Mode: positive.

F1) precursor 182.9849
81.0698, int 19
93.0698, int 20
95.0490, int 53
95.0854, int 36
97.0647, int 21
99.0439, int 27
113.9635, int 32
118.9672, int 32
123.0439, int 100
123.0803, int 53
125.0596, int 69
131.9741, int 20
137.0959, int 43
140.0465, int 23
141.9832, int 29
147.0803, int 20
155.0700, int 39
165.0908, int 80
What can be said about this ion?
Reads as inorganic or metal-containing ion. This scan alone may not settle the call. Observed at 6.3 min.

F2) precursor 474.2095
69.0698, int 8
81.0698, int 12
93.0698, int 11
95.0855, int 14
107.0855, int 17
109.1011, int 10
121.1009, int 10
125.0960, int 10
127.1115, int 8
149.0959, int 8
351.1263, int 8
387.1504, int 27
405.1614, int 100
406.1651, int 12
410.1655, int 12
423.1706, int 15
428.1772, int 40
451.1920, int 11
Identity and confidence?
Best ion formula, uncertain: C24H29N5NaO4+. The call may need more than this one scan. Much of the strong signal is not assigned to this ion. Observed at 6.3 min.

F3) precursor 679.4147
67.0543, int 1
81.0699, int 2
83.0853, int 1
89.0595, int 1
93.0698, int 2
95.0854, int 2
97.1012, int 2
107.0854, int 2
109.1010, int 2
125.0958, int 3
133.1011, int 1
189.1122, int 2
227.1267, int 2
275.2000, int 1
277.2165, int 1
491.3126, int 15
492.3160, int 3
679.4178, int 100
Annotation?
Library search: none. Tentative formulas, best first: C36H59N2O10+ 0.10. By mass alone: 133.1011 C10H13+, 125.0958 C8H13O+, 109.1010 C8H13+, 107.0854 C8H11+, 97.1012 C7H13+, 95.0854 C7H11+, 93.0698 C7H9+, 89.0595 C4H9O2+, 83.0853 C6H11+, 81.0699 C6H9+, 67.0543 C5H7+. Observed at 6.3 min.

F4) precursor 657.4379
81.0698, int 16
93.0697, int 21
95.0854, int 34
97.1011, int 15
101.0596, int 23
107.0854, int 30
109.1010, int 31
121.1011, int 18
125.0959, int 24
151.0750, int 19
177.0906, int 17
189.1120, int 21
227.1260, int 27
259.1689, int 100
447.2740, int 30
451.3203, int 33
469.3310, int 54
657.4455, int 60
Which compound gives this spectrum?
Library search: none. Tentative formulas, best first: C39H61O8+ 0.12. By mass alone: 125.0959 C8H13O+, 121.1011 C9H13+, 109.1010 C8H13+, 107.0854 C8H11+, 101.0596 C5H9O2+, 97.1011 C7H13+, 95.0854 C7H11+, 93.0697 C7H9+, 81.0698 C6H9+. Observed at 6.3 min.

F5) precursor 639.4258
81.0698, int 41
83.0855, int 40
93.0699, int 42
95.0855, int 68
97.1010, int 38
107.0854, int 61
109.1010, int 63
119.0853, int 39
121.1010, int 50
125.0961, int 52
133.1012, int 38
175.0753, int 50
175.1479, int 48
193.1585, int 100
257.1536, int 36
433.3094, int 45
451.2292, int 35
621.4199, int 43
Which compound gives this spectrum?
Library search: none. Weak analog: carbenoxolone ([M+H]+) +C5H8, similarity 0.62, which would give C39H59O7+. Tentative formulas, best first: C39H59O7+ 0.56. The first would be C39H58O7 as [M+H]+. If C39H59O7+: main product ions: 433.3094 C30H41O2+, 257.1536 C17H21O2+, 193.1585 C13H21O+, 175.1479 C13H19+, 175.0753 C11H11O2+, 133.1012 C10H13+, 125.0961 C8H13O+, 121.1010 C9H13+, 119.0853 C9H11+, 109.1010 C8H13+, 107.0854 C8H11+, 97.1010 C7H13+, 95.0855 C7H11+, 93.0699 C7H9+, 83.0855 C6H11+, 81.0698 C6H9+. Observed at 6.4 min.

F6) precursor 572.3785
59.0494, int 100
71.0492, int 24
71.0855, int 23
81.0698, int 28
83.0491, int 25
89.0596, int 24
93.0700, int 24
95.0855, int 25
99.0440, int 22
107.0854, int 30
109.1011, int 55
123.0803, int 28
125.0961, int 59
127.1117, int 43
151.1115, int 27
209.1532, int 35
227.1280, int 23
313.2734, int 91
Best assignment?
Best ion formula, uncertain: C30H54NO9+. Another ion of the same compound would help confirm this. Observed at 6.4 min.
Peak assignments: 59.0494 = C3H7O+ | 71.0492 = C4H7O+ | 71.0855 = C5H11+ | 81.0698 = C6H9+ | 83.0491 = C5H7O+ | 89.0596 = C4H9O2+ | 93.0700 = C7H9+ | 95.0855 = C7H11+ | 99.0440 = C5H7O2+ | 107.0854 = C8H11+ | 109.1011 = C8H13+ | 123.0803 = C8H11O+ | 125.0961 = C8H13O+ | 127.1117 = C8H15O+ | 151.1115 = C10H15O+ | 209.1532 = C13H21O2+ | 227.1280 = C12H19O4+ | 313.2734 = C19H37O3+

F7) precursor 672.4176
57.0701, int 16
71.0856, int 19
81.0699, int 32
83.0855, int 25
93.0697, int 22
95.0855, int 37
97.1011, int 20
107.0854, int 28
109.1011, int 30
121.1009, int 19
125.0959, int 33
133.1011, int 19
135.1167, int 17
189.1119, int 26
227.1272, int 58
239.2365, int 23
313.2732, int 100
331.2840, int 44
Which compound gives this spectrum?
Best ion formula, uncertain: C31H62NO14+. Observed at 6.4 min.
Peak assignments: 57.0701 = C4H9+ | 71.0856 = C5H11+ | 81.0699 = C6H9+ | 83.0855 = C6H11+ | 93.0697 = C7H9+ | 95.0855 = C7H11+ | 97.1011 = C7H13+ | 107.0854 = C8H11+ | 109.1011 = C8H13+ | 121.1009 = C9H13+ | 125.0959 = C8H13O+ | 133.1011 = C10H13+ | 135.1167 = C10H15+ | 189.1119 = C9H17O4+ | 227.1272 = C12H19O4+ | 239.2365 = C16H31O+ | 313.2732 = C19H37O3+ | 331.2840 = C19H39O4+

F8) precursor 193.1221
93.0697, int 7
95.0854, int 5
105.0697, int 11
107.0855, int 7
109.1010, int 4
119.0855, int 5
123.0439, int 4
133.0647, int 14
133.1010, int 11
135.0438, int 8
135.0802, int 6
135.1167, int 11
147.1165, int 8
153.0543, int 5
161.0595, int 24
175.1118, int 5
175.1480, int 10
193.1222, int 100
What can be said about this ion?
Composition C12H17O2+; not identified further. Observed at 6.4 min.
Peak assignments: 93.0697 = C7H9+ | 95.0854 = C7H11+ (loss of C5H6O2) | 105.0697 = C8H9+ (loss of C4H8O2) | 107.0855 = C8H11+ (loss of C4H6O2) | 109.1010 = C8H13+ (loss of C4H4O2) | 119.0855 = C9H11+ (loss of C3H6O2) | 123.0439 = C7H7O2+ (loss of C5H10) | 133.0647 = C9H9O+ (loss of C3H8O) | 133.1010 = C10H13+ (loss of C2H4O2) | 135.0438 = C8H7O2+ (loss of C4H10) | 135.0802 = C9H11O+ (loss of C3H6O) | 135.1167 = C10H15+ (loss of C2H2O2) | 147.1165 = C11H15+ (loss of CH2O2) | 175.1118 = C12H15O+ (loss of H2O) | 193.1222 = precursor

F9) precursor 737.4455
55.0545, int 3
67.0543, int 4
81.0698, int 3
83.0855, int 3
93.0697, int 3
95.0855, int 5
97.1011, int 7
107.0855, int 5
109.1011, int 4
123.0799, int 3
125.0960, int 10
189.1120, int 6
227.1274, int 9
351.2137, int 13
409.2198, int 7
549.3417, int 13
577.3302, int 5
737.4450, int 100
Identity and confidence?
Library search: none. No confident formula. By mass alone: 125.0960 C8H13O+, 123.0799 C8H11O+, 109.1011 C8H13+, 107.0855 C8H11+, 97.1011 C7H13+, 95.0855 C7H11+, 93.0697 C7H9+, 83.0855 C6H11+, 81.0698 C6H9+, 67.0543 C5H7+, 55.0545 C4H7+. Observed at 6.4 min.

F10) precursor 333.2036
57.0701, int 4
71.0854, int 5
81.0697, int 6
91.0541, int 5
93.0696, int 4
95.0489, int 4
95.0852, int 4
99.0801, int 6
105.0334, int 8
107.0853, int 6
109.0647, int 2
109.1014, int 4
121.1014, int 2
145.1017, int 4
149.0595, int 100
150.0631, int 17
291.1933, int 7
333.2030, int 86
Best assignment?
Best ion formula, uncertain: C18H30NaO4+. Another ion of the same compound would help confirm this. Observed at 6.4 min.
Peak assignments: 71.0854 = C5H11+ | 81.0697 = C6H9+ | 91.0541 = C7H7+ | 95.0489 = C6H7O+ | 95.0852 = C7H11+ | 99.0801 = C6H11O+ | 105.0334 = C7H5O+ | 107.0853 = C8H11+ | 149.0595 = C9H9O2+ | 291.1933 = C16H28NaO3+ (loss of C2H2O) | 333.2030 = precursor

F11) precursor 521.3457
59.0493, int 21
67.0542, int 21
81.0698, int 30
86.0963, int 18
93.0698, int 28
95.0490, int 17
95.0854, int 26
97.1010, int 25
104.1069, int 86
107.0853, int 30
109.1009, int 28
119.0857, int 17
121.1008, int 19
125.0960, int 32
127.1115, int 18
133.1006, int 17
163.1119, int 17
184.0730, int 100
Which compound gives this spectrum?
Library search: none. No confident formula. By mass alone: 163.1119 C11H15O+, 133.1006 C10H13+, 127.1115 C8H15O+, 125.0960 C8H13O+, 121.1008 C9H13+, 119.0857 C9H11+, 109.1009 C8H13+, 107.0853 C8H11+, 104.1069 C5H14NO+, 97.1010 C7H13+, 95.0854 C7H11+, 95.0490 C6H7O+, 93.0698 C7H9+, 86.0963 C5H12N+, 81.0698 C6H9+, 67.0542 C5H7+, 59.0493 C3H7O+. Commonly read as 104.1069 (choline), though other structures fit. Observed at 6.4 min.

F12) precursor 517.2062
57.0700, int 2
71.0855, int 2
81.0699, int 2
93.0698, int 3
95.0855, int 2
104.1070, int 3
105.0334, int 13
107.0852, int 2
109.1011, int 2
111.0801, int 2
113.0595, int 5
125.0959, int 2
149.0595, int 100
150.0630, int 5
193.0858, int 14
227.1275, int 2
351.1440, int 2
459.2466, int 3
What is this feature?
Best ion formula, uncertain: C27H33O10+. Likely class: Benzene and substituted derivatives. Observed at 6.4 min.
Peak assignments: 105.0334 = C7H5O+ | 113.0595 = C6H9O2+ | 149.0595 = C9H9O2+ | 193.0858 = C11H13O3+
Ranked candidates for C27H32O10 [M+H]+: O=C(CCCC(=O)OCCOCCOC(=O)c1ccccc1)OCCOCCOC(=O)c1ccccc1 (in silico): 15% | CC(C)(C(=O)OCCOCCOC(=O)c1ccccc1)C(=O)OCCOCCOC(=O)c1ccccc1 (in silico): 3% | other: 82%

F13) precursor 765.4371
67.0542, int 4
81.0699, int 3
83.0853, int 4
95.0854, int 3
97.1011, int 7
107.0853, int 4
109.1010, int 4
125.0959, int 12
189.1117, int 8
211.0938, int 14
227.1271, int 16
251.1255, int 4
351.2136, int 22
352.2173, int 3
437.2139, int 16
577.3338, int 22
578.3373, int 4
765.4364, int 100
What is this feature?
C39H66NaO13+; most likely C39H66O13 as [M+Na]+. No structure assigned. Observed at 6.4 min.
Peak assignments: 67.0542 = C5H7+ | 81.0699 = C6H9+ | 83.0853 = C6H11+ | 95.0854 = C7H11+ | 97.1011 = C7H13+ | 107.0853 = C8H11+ | 109.1010 = C8H13+ | 125.0959 = C8H13O+ | 189.1117 = C9H17O4+ | 211.0938 = C9H16NaO4+ | 227.1271 = C12H19O4+ | 251.1255 = C12H20NaO4+ | 351.2136 = C18H32NaO5+ | 437.2139 = C21H34NaO8+ | 577.3338 = C30H50NaO9+ | 765.4364 = precursor

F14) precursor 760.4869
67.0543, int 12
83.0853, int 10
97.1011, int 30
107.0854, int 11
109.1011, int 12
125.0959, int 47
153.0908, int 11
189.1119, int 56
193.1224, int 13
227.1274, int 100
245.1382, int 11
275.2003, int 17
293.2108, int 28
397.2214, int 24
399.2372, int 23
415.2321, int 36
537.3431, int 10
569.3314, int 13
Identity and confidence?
C39H70NO13+; most likely C39H66O13 as [M+NH4]+. No structure assigned. Observed at 6.4 min.
Peak assignments: 67.0543 = C5H7+ | 83.0853 = C6H11+ | 97.1011 = C7H13+ | 107.0854 = C8H11+ | 109.1011 = C8H13+ | 125.0959 = C8H13O+ | 153.0908 = C9H13O2+ | 189.1119 = C9H17O4+ | 193.1224 = C12H17O2+ | 227.1274 = C12H19O4+ | 245.1382 = C12H21O5+ | 275.2003 = C18H27O2+ | 293.2108 = C18H29O3+ | 397.2214 = C21H33O7+ | 399.2372 = C21H35O7+ | 415.2321 = C21H35O8+ | 537.3431 = C30H49O8+ | 569.3314 = C30H49O10+

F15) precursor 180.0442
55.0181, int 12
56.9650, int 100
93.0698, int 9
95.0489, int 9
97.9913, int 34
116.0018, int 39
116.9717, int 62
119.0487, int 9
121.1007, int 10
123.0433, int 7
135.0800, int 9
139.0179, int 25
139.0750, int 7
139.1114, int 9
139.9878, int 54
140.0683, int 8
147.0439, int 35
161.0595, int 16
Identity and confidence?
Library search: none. No confident formula. By mass alone: 55.0181 C3H3O+. Observed at 6.4 min.

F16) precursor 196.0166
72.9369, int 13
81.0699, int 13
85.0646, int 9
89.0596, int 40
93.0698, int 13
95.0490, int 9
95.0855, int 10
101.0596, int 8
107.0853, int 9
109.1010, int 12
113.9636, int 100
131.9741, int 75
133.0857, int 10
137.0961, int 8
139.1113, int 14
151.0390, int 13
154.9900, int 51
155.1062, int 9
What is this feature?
Likely iron adduct ion: FeC6H10N3O+. Observed at 6.5 min.

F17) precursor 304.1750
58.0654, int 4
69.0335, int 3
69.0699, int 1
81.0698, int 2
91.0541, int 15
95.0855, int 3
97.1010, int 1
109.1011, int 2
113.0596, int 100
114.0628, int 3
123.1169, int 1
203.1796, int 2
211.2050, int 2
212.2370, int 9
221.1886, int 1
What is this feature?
[M+NH4]+ of C14H22O6; a weak lead is C=C(C)C(=O)OCCOCCOCCOC(=O)C(=C)C or something close to it. Likely class: Carboxylic acids and derivatives. Observed at 6.5 min.
Peak assignments: 91.0541 = C7H7+ | 113.0596 = C6H9O2+
Ranked candidates for C14H22O6 [M+NH4]+: C=C(C)C(=O)OCCOCCOCCOC(=O)C(=C)C: 47% | other: 53%

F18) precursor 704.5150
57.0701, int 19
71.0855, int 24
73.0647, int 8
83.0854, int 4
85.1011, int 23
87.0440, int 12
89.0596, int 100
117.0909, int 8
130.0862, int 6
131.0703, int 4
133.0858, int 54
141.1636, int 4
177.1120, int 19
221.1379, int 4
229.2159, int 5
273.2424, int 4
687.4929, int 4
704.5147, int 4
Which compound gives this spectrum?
[M+NH4]+ of C34H70O13; a weak lead is CCCCCCCCCCOCCOCCOCCOCCOCCOCCOCCOCCOCCOCCOCCOCCO or something close to it. Likely class: Organooxygen compounds. Observed at 6.5 min.
Peak assignments: 57.0701 = C4H9+ | 71.0855 = C5H11+ | 73.0647 = C4H9O+ | 83.0854 = C6H11+ | 85.1011 = C6H13+ | 87.0440 = C4H7O2+ | 89.0596 = C4H9O2+ | 117.0909 = C6H13O2+ | 133.0858 = C6H13O3+ | 177.1120 = C8H17O4+ | 221.1379 = C10H21O5+ | 229.2159 = C14H29O2+ | 273.2424 = C16H33O3+ | 704.5147 = precursor
Ranked candidates for C34H70O13 [M+NH4]+: CCCCCCCCCCOCCOCCOCCOCCOCCOCCOCCOCCOCCOCCOCCOCCO: 52% | other: 48%

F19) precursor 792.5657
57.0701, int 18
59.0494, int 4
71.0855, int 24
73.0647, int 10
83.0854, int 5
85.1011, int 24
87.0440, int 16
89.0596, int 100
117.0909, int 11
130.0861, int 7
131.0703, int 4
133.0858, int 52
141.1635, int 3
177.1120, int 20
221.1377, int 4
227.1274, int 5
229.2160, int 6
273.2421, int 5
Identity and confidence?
[M+NH4]+ of C38H78O15; probably CCCCCCCCCCOCCOCCOCCOCCOCCOCCOCCOCCOCCOCCOCCOCCOCCOCCO or a near isomer. Likely class: Organooxygen compounds. Observed at 6.5 min.
Peak assignments: 57.0701 = C4H9+ | 71.0855 = C5H11+ | 73.0647 = C4H9O+ | 83.0854 = C6H11+ | 85.1011 = C6H13+ | 87.0440 = C4H7O2+ | 89.0596 = C4H9O2+ | 117.0909 = C6H13O2+ | 131.0703 = C6H11O3+ | 133.0858 = C6H13O3+ | 177.1120 = C8H17O4+ | 227.1274 = C12H19O4+ | 229.2160 = C14H29O2+ | 273.2421 = C16H33O3+
Ranked candidates for C38H78O15 [M+NH4]+: CCCCCCCCCCOCCOCCOCCOCCOCCOCCOCCOCCOCCOCCOCCOCCOCCOCCO: 70% | other: 30%

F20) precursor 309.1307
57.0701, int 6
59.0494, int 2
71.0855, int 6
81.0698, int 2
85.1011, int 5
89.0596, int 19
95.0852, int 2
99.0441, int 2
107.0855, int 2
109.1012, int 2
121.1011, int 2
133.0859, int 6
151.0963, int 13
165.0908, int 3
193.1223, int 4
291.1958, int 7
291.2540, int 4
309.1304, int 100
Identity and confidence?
Best ion formula, uncertain: C14H22NaO6+. The call may need more than this one scan. Observed at 6.5 min.
Peak assignments: 57.0701 = C4H9+ | 59.0494 = C3H7O+ | 71.0855 = C5H11+ | 81.0698 = C6H9+ | 85.1011 = C6H13+ | 89.0596 = C4H9O2+ | 95.0852 = C7H11+ | 99.0441 = C5H7O2+ | 107.0855 = C8H11+ | 109.1012 = C8H13+ | 121.1011 = C9H13+ | 133.0859 = C6H13O3+ | 151.0963 = C6H15O4+ | 165.0908 = C10H13O2+ | 193.1223 = C12H17O2+ | 309.1304 = precursor

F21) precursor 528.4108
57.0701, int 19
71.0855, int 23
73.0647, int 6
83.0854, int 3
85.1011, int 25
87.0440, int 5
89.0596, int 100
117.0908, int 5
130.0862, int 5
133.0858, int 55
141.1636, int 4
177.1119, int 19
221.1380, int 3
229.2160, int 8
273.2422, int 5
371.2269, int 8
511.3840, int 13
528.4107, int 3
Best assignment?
[M+NH4]+ of C26H54O9; probably CCCCCCCCCCOCCOCCOCCOCCOCCOCCOCCOCCO or a near isomer. Likely class: Organooxygen compounds. Observed at 6.5 min.
Peak assignments: 57.0701 = C4H9+ | 71.0855 = C5H11+ | 73.0647 = C4H9O+ | 85.1011 = C6H13+ | 87.0440 = C4H7O2+ | 89.0596 = C4H9O2+ | 117.0908 = C6H13O2+ | 133.0858 = C6H13O3+ | 141.1636 = C10H21+ | 177.1119 = C8H17O4+ | 229.2160 = C14H29O2+ | 273.2422 = C16H33O3+ | 371.2269 = C16H35O9+ | 511.3840 = C26H55O9+ (loss of NH3) | 528.4107 = precursor
Ranked candidates for C26H54O9 [M+NH4]+: CCCCCCCCCCOCCOCCOCCOCCOCCOCCOCCOCCO: 71% | other: 29%

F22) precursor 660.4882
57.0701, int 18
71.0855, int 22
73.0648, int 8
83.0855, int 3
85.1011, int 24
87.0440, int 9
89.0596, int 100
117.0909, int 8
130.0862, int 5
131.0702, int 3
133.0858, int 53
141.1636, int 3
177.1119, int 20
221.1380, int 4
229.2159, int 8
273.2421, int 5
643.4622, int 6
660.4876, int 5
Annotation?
[M+NH4]+ of C32H66O12; a weak lead is CCCCCCCCCCOCCOCCOCCOCCOCCOCCOCCOCCOCCOCCOCCO or something close to it. Likely class: Organooxygen compounds. Observed at 6.5 min.
Peak assignments: 57.0701 = C4H9+ | 71.0855 = C5H11+ | 73.0648 = C4H9O+ | 85.1011 = C6H13+ | 87.0440 = C4H7O2+ | 89.0596 = C4H9O2+ | 117.0909 = C6H13O2+ | 133.0858 = C6H13O3+ | 177.1119 = C8H17O4+ | 229.2159 = C14H29O2+ | 273.2421 = C16H33O3+ | 643.4622 = C32H67O12+ (loss of NH3) | 660.4876 = precursor
Ranked candidates for C32H66O12 [M+NH4]+: CCCCCCCCCCOCCOCCOCCOCCOCCOCCOCCOCCOCCOCCOCCO: 60% | other: 40%

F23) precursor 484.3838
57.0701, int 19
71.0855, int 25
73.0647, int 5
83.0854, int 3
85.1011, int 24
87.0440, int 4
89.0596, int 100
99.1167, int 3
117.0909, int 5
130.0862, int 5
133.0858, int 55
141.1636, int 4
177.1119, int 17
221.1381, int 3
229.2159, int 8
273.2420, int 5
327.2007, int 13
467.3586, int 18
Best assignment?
[M+NH4]+ of C24H50O8; a weak lead is CCCCCCCCCCOCCOCCOCCOCCOCCOCCOCCO or something close to it. Likely class: Organooxygen compounds. Observed at 6.5 min.
Peak assignments: 57.0701 = C4H9+ | 71.0855 = C5H11+ | 73.0647 = C4H9O+ | 85.1011 = C6H13+ | 89.0596 = C4H9O2+ | 117.0909 = C6H13O2+ | 133.0858 = C6H13O3+ | 177.1119 = C8H17O4+ | 229.2159 = C14H29O2+ | 327.2007 = C14H31O8+ | 467.3586 = C24H51O8+ (loss of NH3)
Ranked candidates for C24H50O8 [M+NH4]+: CCCCCCCCCCOCCOCCOCCOCCOCCOCCOCCO: 68% | other: 32%

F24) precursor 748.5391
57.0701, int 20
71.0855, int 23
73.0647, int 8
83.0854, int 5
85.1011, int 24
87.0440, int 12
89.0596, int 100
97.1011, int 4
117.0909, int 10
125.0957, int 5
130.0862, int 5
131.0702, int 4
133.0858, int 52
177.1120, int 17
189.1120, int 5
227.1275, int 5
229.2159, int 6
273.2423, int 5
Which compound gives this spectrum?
[M+NH4]+ of C36H74O14; a weak lead is CCCCCCCCCCOCCOCCOCCOCCOCCOCCOCCOCCOCCOCCOCCOCCOCCO or something close to it. Observed at 6.5 min.
Peak assignments: 57.0701 = C4H9+ | 71.0855 = C5H11+ | 73.0647 = C4H9O+ | 83.0854 = C6H11+ | 85.1011 = C6H13+ | 87.0440 = C4H7O2+ | 89.0596 = C4H9O2+ | 97.1011 = C7H13+ | 117.0909 = C6H13O2+ | 125.0957 = C8H13O+ | 131.0702 = C6H11O3+ | 133.0858 = C6H13O3+ | 177.1120 = C8H17O4+ | 189.1120 = C9H17O4+ | 227.1275 = C12H19O4+ | 229.2159 = C14H29O2+ | 273.2423 = C16H33O3+
Ranked candidates for C36H74O14 [M+NH4]+: CCCCCCCCCCOCCOCCOCCOCCOCCOCCOCCOCCOCCOCCOCCOCCOCCO: 38% | other: 62%

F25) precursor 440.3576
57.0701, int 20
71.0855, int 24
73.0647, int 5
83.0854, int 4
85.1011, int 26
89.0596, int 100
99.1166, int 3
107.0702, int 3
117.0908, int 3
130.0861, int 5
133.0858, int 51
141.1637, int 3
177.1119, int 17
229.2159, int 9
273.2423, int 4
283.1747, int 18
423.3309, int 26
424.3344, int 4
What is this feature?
[M+NH4]+ of C22H46O7; a weak lead is CCCCCCCCCCOCCOCCOCCOCCOCCOCCO or something close to it. Likely class: Organooxygen compounds. Observed at 6.5 min.
Peak assignments: 57.0701 = C4H9+ | 71.0855 = C5H11+ | 73.0647 = C4H9O+ | 85.1011 = C6H13+ | 89.0596 = C4H9O2+ | 133.0858 = C6H13O3+ | 177.1119 = C8H17O4+ | 229.2159 = C14H29O2+ | 283.1747 = C12H27O7+ | 423.3309 = C22H47O7+ (loss of NH3)
Ranked candidates for C22H46O7 [M+NH4]+: CCCCCCCCCCOCCOCCOCCOCCOCCOCCO: 64% | CC(C)CCCCCCCOCCOCCOCCOCCOCCOCCO: 6% | other: 30%

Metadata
Source given for the study: built environment
Acquired on: Q Exactive
Surface location: floor_addIfOfficeOrLab
Setting: office building
Method: C18 positive ESI Q Exactive Plus
Extract: 50% ethanol
Material: linoleum surface swab
Data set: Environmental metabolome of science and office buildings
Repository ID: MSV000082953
